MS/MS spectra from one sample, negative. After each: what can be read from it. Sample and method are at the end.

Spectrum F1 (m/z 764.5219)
strong (>30%): 78.958 [O3P-]
medium (5-30%): 311.168 303.232 [C20H31O2-] 301.022 283.262 [C18H35O2-] 255.232 [C16H31O2-] 253.217 226.997 223.029 196.035 152.994 140.011 [C2H7NO4P-] 96.968 [H2O4P-] 96.959 61.987 59.013 [C2H3O2-]
weak (<5%): 325.182 79.956
-> Ion formula probably C43H75NO8P-. Likely class: Glycerophospholipids.

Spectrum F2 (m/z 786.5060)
strong (>30%): 311.168 281.246 [C18H33O2-] 279.232 [C18H31O2-] 152.995 96.959 78.958 [O3P-]
medium (5-30%): 460.466 353.198 325.189 [C16H31NaO3P-] 312.171 301.027 293.178 265.147 253.217 80.964 79.956 61.987 59.013 [C2H3O2-]
-> Ion formula probably C43H74NNaO8P-. Another ion of the same compound would help confirm this.

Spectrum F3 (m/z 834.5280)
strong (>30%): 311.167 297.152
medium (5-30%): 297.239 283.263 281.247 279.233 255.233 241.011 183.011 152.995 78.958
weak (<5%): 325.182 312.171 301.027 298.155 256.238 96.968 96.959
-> Ion formula probably C46H77NO10P-. A better scan would help confirm this.

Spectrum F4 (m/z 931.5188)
strong (>30%): 325.184 [C14H29O8-] 311.168 [C13H27O8-] 283.261 [C18H35O2-] 241.012 152.994 96.959 78.958 [O3P-]
medium (5-30%): 326.185 313.169 312.171 301.022 293.178 281.246 [C18H33O2-] 183.012 116.927 101.936 96.968 [H2O4P-] 80.964
-> Tentatively the lipid PI 38:5;O3 (C47H81O16P, [M-H]-).

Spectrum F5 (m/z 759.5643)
strong (>30%): 380.319 379.318 [C24H43O3-] 78.958 [O3P-]
medium (5-30%): 685.534 325.182 311.167 281.245 253.219 168.042 [C4H11NO4P-] 152.995
weak (<5%): 686.533 381.324 380.375 326.185 301.022 279.232 96.959 59.013
-> Probably SM 34:2;O2, C39H77N2O6P, as [M+CH3COO]-.

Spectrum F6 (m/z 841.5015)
strong (>30%): 303.232 [C20H31O2-] 78.958 [O3P-]
medium (5-30%): 327.232 [C22H31O2-] 325.182 312.171 311.167 301.005 293.178 281.251 279.232 [C18H31O2-] 255.232 [C16H31O2-] 226.997 223.026 152.995 96.969 [H2O4P-] 96.959 61.987 59.013 [C2H3O2-]
-> Ion formula probably C46H75NaO10P-. Likely class: Glycerophospholipids. Another ion of the same compound would help confirm this.

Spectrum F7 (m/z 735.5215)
strong (>30%): 78.958 [O3P-]
medium (5-30%): 685.529 325.183 311.167 226.996 168.043 [C8H8O4-•] 152.994 135.079 96.968 [H2O4P-] 61.987
weak (<5%): 293.178 255.232 253.217 227.203 96.959 79.957 59.013
-> Ion formula probably C39H76O10P-. Another ion of the same compound would help confirm this.

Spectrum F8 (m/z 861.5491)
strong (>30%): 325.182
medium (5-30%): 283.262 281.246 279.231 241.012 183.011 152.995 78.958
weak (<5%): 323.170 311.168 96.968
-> Composition C45H82O13P-; not identified further.

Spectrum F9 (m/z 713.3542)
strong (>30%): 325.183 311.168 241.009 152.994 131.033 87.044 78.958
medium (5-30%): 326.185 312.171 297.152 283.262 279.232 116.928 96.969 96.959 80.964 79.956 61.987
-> No annotation.

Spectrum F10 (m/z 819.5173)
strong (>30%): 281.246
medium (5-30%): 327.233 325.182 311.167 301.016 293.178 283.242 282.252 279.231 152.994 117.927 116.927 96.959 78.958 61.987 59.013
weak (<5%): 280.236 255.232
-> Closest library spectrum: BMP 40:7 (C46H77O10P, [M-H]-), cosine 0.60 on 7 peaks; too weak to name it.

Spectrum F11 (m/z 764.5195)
strong (>30%): 78.958 [O3P-]
medium (5-30%): 381.324 325.184 311.167 301.033 253.217 226.997 223.026 152.995 96.968 [H2O4P-] 96.959 61.987
weak (<5%): 326.192 255.232 [C16H31O2-] 196.038 149.009 91.021 59.013 [C2H3O2-]
-> Ion formula probably C43H75NO8P-. Likely class: Glycerophospholipids.

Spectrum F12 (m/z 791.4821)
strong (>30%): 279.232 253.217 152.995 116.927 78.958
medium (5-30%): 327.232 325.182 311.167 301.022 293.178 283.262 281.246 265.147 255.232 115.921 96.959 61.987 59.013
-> Composition C42H73NaO10P-; not identified further. Another ion of the same compound would help confirm this.

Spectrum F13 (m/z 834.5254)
strong (>30%): 311.167 297.152 [C22H19N-•] 283.262 [C18H35O2-] 152.995 78.958 [O3P-]
medium (5-30%): 325.182 [C24H23N-•] 301.011 297.238 295.176 293.177 [C20H23NO-•] 281.247 [C18H33O2-] 279.233 256.238 255.232 [C16H31O2-] 241.011 183.012 96.968 [H2O4P-] 96.959
-> Ion C46H77NO10P-, likely [M-H]- of C46H78NO10P; structure open. A better scan would help confirm this.

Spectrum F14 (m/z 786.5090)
strong (>30%): 325.181 [C24H23N-•] 281.246 [C18H33O2-] 279.232 [C18H31O2-] 152.994 96.959 78.958 [O3P-]
medium (5-30%): 353.205 327.232 [C22H31O2-] 326.185 301.039 293.178 280.236 196.038 140.012 96.968 [H2O4P-] 80.964 61.987 59.013 [C2H3O2-]
-> Ion formula probably C43H74NNaO8P-. Another ion of the same compound would help confirm this.

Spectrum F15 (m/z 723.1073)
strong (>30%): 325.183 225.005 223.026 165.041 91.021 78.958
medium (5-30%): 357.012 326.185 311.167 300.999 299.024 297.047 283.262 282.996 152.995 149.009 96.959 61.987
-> Unassigned.

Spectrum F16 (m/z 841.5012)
strong (>30%): 303.233 78.958 [O3P-]
medium (5-30%): 327.232 [C22H31O2-] 325.182 311.167 304.238 301.218 301.011 281.246 [C18H33O2-] 255.232 [C16H31O2-] 226.997 223.026 152.995 96.968 [H2O4P-] 96.959 80.964 61.987 59.013 [C2H3O2-]
-> Ion formula probably C46H75NaO10P-.

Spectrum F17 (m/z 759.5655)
strong (>30%): 380.319 379.318 [C24H43O3-] 325.182 168.042 [C4H11NO4P-] 78.958 [O3P-]
medium (5-30%): 685.528 381.324 327.187 326.184 311.167 301.005 281.246 [C18H33O2-] 253.216 [C16H29O2-] 152.995 96.968 [H2O4P-] 96.959 59.013 [C2H3O2-]
weak (<5%): 183.012
-> Probably SM 34:2;O2, C39H77N2O6P, as [M+CH3COO]-.

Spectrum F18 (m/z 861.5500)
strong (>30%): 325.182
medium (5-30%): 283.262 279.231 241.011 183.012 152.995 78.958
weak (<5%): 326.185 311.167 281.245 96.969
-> Composition C45H82O13P-; not identified further.

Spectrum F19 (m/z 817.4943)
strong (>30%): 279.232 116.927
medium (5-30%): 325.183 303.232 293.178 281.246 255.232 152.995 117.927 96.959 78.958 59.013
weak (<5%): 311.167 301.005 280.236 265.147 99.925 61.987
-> Ion formula probably C44H75NaO10P-. Another ion of the same compound would help confirm this. Some main peaks are unassigned, so the spectrum may be mixed.

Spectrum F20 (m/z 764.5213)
strong (>30%): 325.183 78.958 [O3P-]
medium (5-30%): 345.240 [C22H33O3-] 327.181 326.185 311.167 303.232 [C20H31O2-] 301.027 253.217 227.203 226.997 223.026 152.995 140.011 [C2H7NO4P-] 96.969 [H2O4P-] 96.959 61.987
weak (<5%): 301.218
-> Ion formula probably C43H75NO8P-. Likely class: Glycerophospholipids.

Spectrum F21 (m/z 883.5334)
strong (>30%): 325.183 [C14H29O8-] 303.232 [C20H31O2-] 281.246 [C18H33O2-] 241.012 152.995 78.958 [O3P-]
medium (5-30%): 326.185 301.033 [C15H9O7-] 283.261 [C18H35O2-] 282.252 255.232 [C16H31O2-] 223.002 96.968 [H2O4P-] 80.964 61.987
weak (<5%): 579.294 327.181 297.036
-> Ion formula probably C45H81NaO13P-. Likely class: Glycerophospholipids. Another ion of the same compound would help confirm this.

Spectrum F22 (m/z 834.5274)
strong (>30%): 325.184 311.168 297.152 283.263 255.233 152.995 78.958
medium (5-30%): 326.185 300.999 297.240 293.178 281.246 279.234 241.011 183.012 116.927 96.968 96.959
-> Composition C46H77NO10P-; not identified further.

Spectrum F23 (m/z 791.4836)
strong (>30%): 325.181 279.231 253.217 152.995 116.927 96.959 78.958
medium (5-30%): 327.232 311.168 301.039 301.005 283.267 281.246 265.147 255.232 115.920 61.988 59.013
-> Composition C42H73NaO10P-; not identified further. Another ion of the same compound would help confirm this.

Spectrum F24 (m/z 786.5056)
strong (>30%): 325.183 [C24H23N-•] 281.245 279.231 [C18H31O2-] 152.995 96.959 78.958 [O3P-]
medium (5-30%): 326.185 311.167 301.213 [C18H30NaO2-] 301.011 282.252 223.026 140.011 96.968 [H2O4P-] 80.964 79.956 61.988 59.013 [C2H3O2-]
-> Ion C43H74NNaO8P-, likely [M+Na-2H]- of C43H76NO8P; structure open. Another ion of the same compound would help confirm this.

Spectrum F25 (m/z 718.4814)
strong (>30%): 325.183 [C24H23N-•] 78.958 [O3P-]
medium (5-30%): 326.188 311.168 301.005 281.246 [C18H33O2-] 255.232 [C16H31O2-] 253.217 183.012 152.995 96.959 87.007 [C3H3O3-] 59.013 [C2H3O2-]
weak (<5%): 301.218 283.262 196.893 80.964 79.956
-> Ion formula probably C41H69NO7P-. Another ion of the same compound would help confirm this.

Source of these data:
Species named by the depositors: Rattus norvegicus
Instrument: Thermo Q Exactive HF-X Orbitrap
Method: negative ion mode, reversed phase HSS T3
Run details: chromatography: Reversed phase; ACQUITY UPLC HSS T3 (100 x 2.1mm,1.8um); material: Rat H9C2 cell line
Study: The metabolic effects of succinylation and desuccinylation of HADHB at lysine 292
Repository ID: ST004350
